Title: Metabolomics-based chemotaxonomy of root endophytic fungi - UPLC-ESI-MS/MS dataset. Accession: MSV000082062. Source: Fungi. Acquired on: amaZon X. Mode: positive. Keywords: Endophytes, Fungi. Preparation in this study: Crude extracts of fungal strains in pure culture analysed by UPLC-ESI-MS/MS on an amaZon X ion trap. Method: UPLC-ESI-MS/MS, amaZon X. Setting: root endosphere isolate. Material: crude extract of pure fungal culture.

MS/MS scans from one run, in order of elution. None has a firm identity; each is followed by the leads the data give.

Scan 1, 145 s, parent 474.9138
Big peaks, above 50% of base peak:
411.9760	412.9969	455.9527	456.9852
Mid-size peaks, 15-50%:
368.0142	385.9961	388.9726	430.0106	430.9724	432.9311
Reads as inorganic or metal-containing ion.

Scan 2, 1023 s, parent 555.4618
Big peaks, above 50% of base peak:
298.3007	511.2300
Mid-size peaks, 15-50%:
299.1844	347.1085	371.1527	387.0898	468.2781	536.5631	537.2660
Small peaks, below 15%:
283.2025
Tentative composition C33H63O6+. Some main peaks are unassigned, so the spectrum may be mixed.
